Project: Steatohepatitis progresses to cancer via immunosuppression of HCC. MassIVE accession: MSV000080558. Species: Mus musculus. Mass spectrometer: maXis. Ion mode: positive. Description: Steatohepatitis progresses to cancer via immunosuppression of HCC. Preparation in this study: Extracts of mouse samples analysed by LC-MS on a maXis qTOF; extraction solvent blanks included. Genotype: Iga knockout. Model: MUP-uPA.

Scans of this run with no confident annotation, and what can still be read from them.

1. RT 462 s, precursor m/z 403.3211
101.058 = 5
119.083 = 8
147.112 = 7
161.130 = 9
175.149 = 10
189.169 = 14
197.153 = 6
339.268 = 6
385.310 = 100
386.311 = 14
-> Ion C26H43O3+, likely [M+H]+ of C26H42O3; structure open.
Chance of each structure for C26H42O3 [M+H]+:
CC(CCC(C)C1CCC2C3CC=C4CC(O)CCC4(C)C3CCC12C)C(=O)O 0.15
something else 0.85
Fragment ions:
101.058 C5H9O2+
175.149 C13H19+
197.153 C12H21O2+
339.268 C24H35O+ loss of C2H8O2
385.310 C26H41O2+ loss of H2O

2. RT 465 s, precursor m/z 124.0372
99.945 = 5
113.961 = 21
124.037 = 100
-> Likely inorganic or metal-containing ion. This scan alone may not settle the call.

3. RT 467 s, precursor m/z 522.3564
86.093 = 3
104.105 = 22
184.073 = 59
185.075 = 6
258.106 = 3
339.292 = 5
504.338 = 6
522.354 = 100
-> Composition C26H53NO7P+; not identified further. Likely class: Glycerophospholipids. This scan alone may not settle the call.
Fragment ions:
184.073 C5H15NO4P+
522.354 precursor

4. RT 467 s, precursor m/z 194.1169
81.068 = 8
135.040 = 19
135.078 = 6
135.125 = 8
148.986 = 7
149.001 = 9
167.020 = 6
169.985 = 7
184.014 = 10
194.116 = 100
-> Best ion formula, uncertain: C11H16NO2+. This scan alone may not settle the call.

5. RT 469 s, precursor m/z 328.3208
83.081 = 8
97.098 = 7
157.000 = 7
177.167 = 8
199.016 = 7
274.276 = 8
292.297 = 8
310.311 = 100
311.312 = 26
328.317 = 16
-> Ion C20H42NO2+, likely [M+H]+ of C20H41NO2; structure open.
Fragment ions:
274.276 C16H36NO2+ loss of C4H6
292.297 C20H38N+ loss of 2 H2O
310.311 C20H40NO+ loss of H2O
328.317 precursor

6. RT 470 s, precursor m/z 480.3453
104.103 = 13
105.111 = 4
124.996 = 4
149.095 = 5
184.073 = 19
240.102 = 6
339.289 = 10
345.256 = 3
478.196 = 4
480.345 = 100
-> Ion C24H51NO6P+, likely [M+H]+ of C24H50NO6P; structure open. Likely class: Glycerophospholipids.
Fragment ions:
149.095 C10H13O+
184.073 C5H15NO4P+
339.289 C21H39O3+ loss of C3H12NO3P
345.256 C19H38O3P+ loss of C5H13NO3
480.345 precursor

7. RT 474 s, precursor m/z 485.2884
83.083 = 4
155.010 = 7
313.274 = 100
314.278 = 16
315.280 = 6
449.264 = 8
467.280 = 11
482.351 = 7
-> Probably LPG 16:0, C22H45O9P, as [M+H]+.
Fragment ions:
155.010 C3H8O5P+
313.274 C19H37O3+ loss of C3H9O6P
449.264 C22H42O7P+ loss of 2 H2O
467.280 C22H44O8P+ loss of H2O

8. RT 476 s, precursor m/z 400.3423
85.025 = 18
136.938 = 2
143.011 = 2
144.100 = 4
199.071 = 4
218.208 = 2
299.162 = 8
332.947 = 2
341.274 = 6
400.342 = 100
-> Composition C23H46NO4+; not identified further.
